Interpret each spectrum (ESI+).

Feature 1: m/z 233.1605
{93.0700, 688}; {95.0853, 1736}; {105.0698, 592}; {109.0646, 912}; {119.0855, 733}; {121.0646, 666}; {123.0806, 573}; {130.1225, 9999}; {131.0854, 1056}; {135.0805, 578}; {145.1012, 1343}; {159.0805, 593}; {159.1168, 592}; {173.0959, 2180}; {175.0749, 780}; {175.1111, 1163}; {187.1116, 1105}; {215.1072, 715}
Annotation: Fragments with one fitting formula: 130.1225 C7H16NO+, 95.0853 C7H11+. Formula: undetermined. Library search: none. It comes off at 2.4 min.

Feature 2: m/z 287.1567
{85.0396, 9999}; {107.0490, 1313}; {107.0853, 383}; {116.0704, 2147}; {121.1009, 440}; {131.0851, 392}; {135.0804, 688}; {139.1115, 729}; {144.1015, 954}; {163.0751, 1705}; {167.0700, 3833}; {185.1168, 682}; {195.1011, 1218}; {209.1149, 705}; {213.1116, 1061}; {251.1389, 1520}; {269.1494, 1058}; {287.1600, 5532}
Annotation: Fragments with one fitting formula: 116.0704 C5H10NO2+, 85.0396 C3H5N2O+. Formula: undetermined. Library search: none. It comes off at 2.5 min.

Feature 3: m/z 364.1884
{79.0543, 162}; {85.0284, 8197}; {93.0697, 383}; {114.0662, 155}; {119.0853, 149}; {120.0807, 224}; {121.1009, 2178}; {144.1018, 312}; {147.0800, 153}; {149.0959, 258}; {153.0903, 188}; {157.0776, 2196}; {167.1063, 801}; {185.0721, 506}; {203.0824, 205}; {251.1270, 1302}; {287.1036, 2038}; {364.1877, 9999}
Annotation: Fragments with one fitting formula: 121.1009 C9H13+, 85.0284 C4H5O2+. Formula: undetermined. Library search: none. It comes off at 2.6 min.

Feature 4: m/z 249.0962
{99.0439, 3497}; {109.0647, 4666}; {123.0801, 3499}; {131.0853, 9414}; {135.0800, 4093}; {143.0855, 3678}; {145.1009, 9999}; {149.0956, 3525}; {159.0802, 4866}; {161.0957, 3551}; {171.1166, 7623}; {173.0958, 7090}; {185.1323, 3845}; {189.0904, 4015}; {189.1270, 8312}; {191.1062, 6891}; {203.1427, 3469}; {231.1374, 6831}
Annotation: Fragments with one fitting formula: 143.0855 C11H11+, 109.0647 C7H9O+. Formula: undetermined. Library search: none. It comes off at 2.7 min.

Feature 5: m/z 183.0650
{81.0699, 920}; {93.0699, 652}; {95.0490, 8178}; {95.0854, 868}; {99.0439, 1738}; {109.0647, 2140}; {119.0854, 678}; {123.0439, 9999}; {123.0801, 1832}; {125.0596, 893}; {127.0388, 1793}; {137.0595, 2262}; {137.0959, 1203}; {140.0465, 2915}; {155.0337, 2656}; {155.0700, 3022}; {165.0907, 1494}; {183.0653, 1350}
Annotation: Likely Syringaldehyde, COc1cc(C=O)cc(OC)c1O (C9H10O4, [M+H]+). It comes off at 2.7 min.
Chance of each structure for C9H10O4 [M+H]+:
  Syringaldehyde, COc1cc(C=O)cc(OC)c1O 0.73
  other 0.27
Peak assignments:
  183.0653 precursor
  155.0700 C8H11O3+ loss of CO
  155.0337 C7H7O4+ loss of C2H4
  140.0465 C7H8O3+•
  137.0595 C8H9O2+ loss of CH2O2
  127.0388 C6H7O3+ loss of C3H4O
  125.0596 C7H9O2+ loss of C2H2O2
  123.0439 C7H7O2+ loss of C2H4O2
  109.0647 C7H9O+ loss of C2H2O3
  99.0439 C5H7O2+ loss of C4H4O2
  95.0854 C7H11+ loss of C2O4
  95.0490 C6H7O+ loss of C3H4O3
  93.0699 C7H9+ loss of C2H2O4
  81.0699 C6H9+

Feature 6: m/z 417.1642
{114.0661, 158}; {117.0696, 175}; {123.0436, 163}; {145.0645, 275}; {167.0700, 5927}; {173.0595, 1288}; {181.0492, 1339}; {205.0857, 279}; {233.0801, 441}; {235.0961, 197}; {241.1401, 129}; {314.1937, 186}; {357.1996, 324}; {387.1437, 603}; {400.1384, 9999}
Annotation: Tentative composition C21H25N2O7+. It comes off at 2.7 min.
Peak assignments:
  400.1384 C21H22NO7+ loss of NH3
  233.0801 C13H13O4+
  181.0492 C9H9O4+
  173.0595 C11H9O2+
  167.0700 C9H11O3+

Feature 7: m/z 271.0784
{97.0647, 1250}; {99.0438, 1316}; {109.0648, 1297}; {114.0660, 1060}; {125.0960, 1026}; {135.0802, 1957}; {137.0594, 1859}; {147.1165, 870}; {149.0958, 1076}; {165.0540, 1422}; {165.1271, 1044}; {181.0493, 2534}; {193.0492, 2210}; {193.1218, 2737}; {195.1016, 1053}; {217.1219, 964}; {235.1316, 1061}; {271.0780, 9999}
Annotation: Fragments with one fitting formula: 114.0660 C4H8N3O+, 109.0648 C7H9O+, 97.0647 C6H9O+. Formula: undetermined. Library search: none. It comes off at 2.8 min.

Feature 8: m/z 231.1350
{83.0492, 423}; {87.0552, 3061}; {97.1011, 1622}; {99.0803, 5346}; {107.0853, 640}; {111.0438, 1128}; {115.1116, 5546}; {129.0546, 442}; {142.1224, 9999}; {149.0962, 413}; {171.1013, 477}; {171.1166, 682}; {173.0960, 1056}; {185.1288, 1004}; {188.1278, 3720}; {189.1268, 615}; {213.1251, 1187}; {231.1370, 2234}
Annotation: The ion is C13H20NaO2+. Another ion of the same compound would help confirm this. It comes off at 2.8 min.

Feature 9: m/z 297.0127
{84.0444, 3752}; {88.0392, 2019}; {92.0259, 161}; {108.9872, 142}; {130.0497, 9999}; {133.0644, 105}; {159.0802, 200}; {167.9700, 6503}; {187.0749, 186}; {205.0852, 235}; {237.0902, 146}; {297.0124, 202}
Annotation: Mass differences fit C5H7NO3 to 167.9700. Fragments with one fitting formula: 130.0497 C5H8NO3+, 88.0392 C3H6NO2+, 84.0444 C4H6NO+. Formula: undetermined. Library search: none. It comes off at 3.0 min.

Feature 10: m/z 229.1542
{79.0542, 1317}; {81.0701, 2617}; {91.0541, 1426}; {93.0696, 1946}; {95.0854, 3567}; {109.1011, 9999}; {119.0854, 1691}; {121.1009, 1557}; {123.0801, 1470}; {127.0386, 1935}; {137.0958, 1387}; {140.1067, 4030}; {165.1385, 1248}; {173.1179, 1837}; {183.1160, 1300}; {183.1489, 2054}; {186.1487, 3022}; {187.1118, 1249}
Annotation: Tentative composition C11H21N2O3+. It comes off at 3.2 min.
Peak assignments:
  186.1487 C10H20NO2+ loss of HNCO
  183.1489 C10H19N2O+ loss of CH2O2
  173.1179 C9H17O3+ loss of C2H4N2
  165.1385 C10H17N2+ loss of CH2O2 + H2O
  140.1067 C8H14NO+ loss of C3H7NO2
  137.0958 C9H13O+ loss of C2H8N2O2
  127.0386 C6H7O3+
  123.0801 C8H11O+
  121.1009 C9H13+
  119.0854 C9H11+
  109.1011 C8H13+
  95.0854 C7H11+
  93.0696 C7H9+
  91.0541 C7H7+
  81.0701 C6H9+
  79.0542 C6H7+

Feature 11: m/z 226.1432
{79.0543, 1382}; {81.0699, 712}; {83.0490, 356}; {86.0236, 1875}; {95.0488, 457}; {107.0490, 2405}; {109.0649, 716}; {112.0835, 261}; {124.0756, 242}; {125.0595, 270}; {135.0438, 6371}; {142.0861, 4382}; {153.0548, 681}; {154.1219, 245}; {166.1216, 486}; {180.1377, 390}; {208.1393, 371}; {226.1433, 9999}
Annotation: The ion is C12H20NO3+. It comes off at 3.3 min.
Peak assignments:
  226.1433 precursor
  180.1377 C11H18NO+ loss of CH2O2
  166.1216 C10H16NO+ loss of C2H4O2
  153.0548 C8H9O3+ loss of C4H11N
  142.0861 C7H12NO2+ loss of C5H8O
  125.0595 C7H9O2+
  109.0649 C7H9O+
  107.0490 C7H7O+
  95.0488 C6H7O+
  86.0236 C3H4NO2+
  83.0490 C5H7O+
  81.0699 C6H9+
  79.0543 C6H7+

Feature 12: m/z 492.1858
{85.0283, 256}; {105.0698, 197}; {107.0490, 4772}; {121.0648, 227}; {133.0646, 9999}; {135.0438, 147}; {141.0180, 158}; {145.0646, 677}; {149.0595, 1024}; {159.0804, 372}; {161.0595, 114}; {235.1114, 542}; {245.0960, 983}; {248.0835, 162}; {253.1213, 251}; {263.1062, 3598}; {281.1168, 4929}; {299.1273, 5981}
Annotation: [M+NH4]+ of C24H26O10; a weak lead is Enterolactone 3''-glucuronide, O=C1OCC(Cc2cccc(OC3OC(C(=O)O)C(O)C(O)C3O)c2)C1Cc1cccc(O)c1 or something close to it. It comes off at 3.3 min.
Chance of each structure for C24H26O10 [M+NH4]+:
  Enterolactone 3''-glucuronide, O=C1OCC(Cc2cccc(OC3OC(C(=O)O)C(O)C(O)C3O)c2)C1Cc1cccc(O)c1 0.26
  Enterolactone 3'-glucuronide, O=C1OCC(Cc2cccc(O)c2)C1Cc1cccc(OC2OC(C(=O)O)C(O)C(O)C2O)c1 0.24
  other 0.50
Peak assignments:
  299.1273 C18H19O4+
  281.1168 C18H17O3+
  263.1062 C18H15O2+
  245.0960 C18H13O+
  235.1114 C17H15O+
  149.0595 C9H9O2+
  145.0646 C10H9O+
  133.0646 C9H9O+
  107.0490 C7H7O+

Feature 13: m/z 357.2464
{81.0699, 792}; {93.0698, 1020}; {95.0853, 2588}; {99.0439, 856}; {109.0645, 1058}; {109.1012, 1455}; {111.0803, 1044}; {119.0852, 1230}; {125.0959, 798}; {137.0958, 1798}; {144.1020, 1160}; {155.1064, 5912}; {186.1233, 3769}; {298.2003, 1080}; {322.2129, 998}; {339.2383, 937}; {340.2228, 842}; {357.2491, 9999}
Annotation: Fragments with one fitting formula: 155.1064 C9H15O2+, 144.1020 C7H14NO2+, 119.0852 C9H11+, 111.0803 C7H11O+, 109.1012 C8H13+, 99.0439 C5H7O2+, 95.0853 C7H11+, 93.0698 C7H9+, 81.0699 C6H9+. Formula: undetermined. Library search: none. It comes off at 3.5 min.

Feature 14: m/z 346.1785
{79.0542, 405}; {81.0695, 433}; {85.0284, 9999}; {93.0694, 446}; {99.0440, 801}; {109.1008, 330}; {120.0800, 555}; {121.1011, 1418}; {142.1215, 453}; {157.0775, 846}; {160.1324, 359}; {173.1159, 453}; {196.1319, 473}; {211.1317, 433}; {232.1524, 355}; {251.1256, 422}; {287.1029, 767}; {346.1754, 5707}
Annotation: Fragments with one fitting formula: 121.1011 C9H13+, 120.0800 C8H10N+, 99.0440 C5H7O2+, 85.0284 C4H5O2+. Formula candidates: C15H28N3O4S+, score 0.09. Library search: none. It comes off at 3.6 min.

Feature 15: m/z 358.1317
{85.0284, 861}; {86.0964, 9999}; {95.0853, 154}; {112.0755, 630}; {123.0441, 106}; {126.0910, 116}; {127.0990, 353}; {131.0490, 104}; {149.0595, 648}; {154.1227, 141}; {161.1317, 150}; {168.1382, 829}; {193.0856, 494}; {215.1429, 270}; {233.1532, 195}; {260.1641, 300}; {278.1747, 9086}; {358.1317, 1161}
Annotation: [M+H]+ of C16H23NO6S; a weak lead is Desmethyltetrahydropiperine sulfate, O=C(CCCCc1ccc(O)c(OS(=O)(=O)O)c1)N1CCCCC1 or something close to it. It comes off at 3.6 min.
Chance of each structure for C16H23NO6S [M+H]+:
  Desmethyltetrahydropiperine sulfate, O=C(CCCCc1ccc(O)c(OS(=O)(=O)O)c1)N1CCCCC1 0.42
  O=C(CCCCc1ccc(OS(=O)(=O)O)c(O)c1)N1CCCCC1 (in silico) 0.04
  other 0.54
Peak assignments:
  358.1317 precursor
  278.1747 C16H24NO3+ loss of SO3
  193.0856 C11H13O3+
  168.1382 C10H18NO+
  149.0595 C9H9O2+
  112.0755 C6H10NO+
  86.0964 C5H12N+
  85.0284 C4H5O2+

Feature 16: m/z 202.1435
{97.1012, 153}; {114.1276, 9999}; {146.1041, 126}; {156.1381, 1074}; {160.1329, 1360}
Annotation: Likely N-Acetylaminooctanoic acid, CCCCCCC(NC(C)=O)C(=O)O (C10H19NO3, [M+H]+). It comes off at 3.7 min.
Chance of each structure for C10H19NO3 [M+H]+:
  N-Acetylaminooctanoic acid, CCCCCCC(NC(C)=O)C(=O)O 0.73
  other 0.27
Peak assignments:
  160.1329 C8H18NO2+ loss of C2H2O
  156.1381 C9H18NO+ loss of CH2O2
  114.1276 C7H16N+ loss of C3H4O3

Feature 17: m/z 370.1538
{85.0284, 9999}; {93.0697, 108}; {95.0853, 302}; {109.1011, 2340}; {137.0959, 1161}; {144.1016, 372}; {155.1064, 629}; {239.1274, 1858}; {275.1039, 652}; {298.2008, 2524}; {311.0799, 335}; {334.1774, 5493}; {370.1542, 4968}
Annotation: Mass differences fit HCl to 334.1774. Fragments with one fitting formula: 155.1064 C9H15O2+, 137.0959 C9H13O+, 109.1011 C8H13+, 85.0284 C4H5O2+. Formula: undetermined. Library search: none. It comes off at 3.8 min.

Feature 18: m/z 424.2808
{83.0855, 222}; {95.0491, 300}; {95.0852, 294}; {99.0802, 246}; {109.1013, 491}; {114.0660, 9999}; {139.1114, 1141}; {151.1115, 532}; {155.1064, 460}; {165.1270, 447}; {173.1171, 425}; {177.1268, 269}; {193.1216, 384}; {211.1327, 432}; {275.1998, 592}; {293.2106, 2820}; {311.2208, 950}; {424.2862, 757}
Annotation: Fragments with one fitting formula: 151.1115 C10H15O+, 114.0660 C4H8N3O+. Formula candidates: C22H38N3O5+, score 0.38. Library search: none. It comes off at 4.0 min.

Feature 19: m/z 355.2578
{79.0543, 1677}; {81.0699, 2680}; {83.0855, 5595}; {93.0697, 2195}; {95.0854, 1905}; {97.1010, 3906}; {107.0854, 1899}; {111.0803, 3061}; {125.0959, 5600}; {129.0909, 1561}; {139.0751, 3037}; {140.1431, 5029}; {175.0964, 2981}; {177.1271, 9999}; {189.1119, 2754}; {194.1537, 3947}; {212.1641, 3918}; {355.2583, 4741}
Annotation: Fragments with one fitting formula: 140.1431 C9H18N+, 129.0909 C7H13O2+, 111.0803 C7H11O+, 107.0854 C8H11+, 97.1010 C7H13+, 95.0854 C7H11+, 93.0697 C7H9+, 83.0855 C6H11+, 81.0699 C6H9+, 79.0543 C6H7+. Formula candidates: C19H35N2O4+, score 0.40. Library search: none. It comes off at 4.2 min.

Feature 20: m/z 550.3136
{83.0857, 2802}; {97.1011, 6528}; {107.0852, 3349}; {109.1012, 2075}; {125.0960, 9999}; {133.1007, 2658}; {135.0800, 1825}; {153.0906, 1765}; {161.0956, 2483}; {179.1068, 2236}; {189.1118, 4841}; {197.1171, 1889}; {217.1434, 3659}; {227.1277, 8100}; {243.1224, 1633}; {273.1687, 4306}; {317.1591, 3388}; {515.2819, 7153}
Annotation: Fragments with one fitting formula: 133.1007 C10H13+, 109.1012 C8H13+, 107.0852 C8H11+, 97.1011 C7H13+, 83.0857 C6H11+. Formula: undetermined. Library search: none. It comes off at 5.0 min.

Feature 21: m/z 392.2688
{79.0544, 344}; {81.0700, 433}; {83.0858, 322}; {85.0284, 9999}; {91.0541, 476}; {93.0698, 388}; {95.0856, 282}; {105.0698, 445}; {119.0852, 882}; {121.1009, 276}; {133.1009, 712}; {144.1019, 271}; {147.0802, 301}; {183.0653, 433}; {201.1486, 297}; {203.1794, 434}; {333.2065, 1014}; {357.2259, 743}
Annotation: Fragments with one fitting formula: 133.1009 C10H13+, 119.0852 C9H11+, 85.0284 C4H5O2+. Formula: undetermined. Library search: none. It comes off at 5.3 min.

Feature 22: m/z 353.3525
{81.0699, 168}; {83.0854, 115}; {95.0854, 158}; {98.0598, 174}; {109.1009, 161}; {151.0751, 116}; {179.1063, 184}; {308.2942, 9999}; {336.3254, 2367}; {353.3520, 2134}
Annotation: C22H45N2O+; most likely C22H44N2O as [M+H]+. No structure assigned. It comes off at 6.2 min.
Chance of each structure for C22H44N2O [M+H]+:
  N-[2-(dimethylamino)ethyl]octadec-9-enamide, CCCCCCCCC=CCCCCCCCC(=O)NCCN(C)C 0.10
  other 0.90
Peak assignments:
  353.3520 precursor
  336.3254 C22H42NO+ loss of NH3
  308.2942 C20H38NO+ loss of C2H7N

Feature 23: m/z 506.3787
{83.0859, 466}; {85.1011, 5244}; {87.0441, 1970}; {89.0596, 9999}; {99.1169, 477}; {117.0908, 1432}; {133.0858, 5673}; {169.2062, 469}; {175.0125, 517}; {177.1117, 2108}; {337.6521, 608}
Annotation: Fragments with one fitting formula: 133.0858 C6H13O3+, 89.0596 C4H9O2+, 87.0441 C4H7O2+, 85.1011 C6H13+. Formula candidates: C25H52N3O7+, score 0.14. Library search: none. It comes off at 7.2 min.

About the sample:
Source given for the study: Homo sapiens
MS platform: Q Exactive
Extract: ethanol
Material: surface swab
Setting: house
Project: Homechem LCMS data
MassIVE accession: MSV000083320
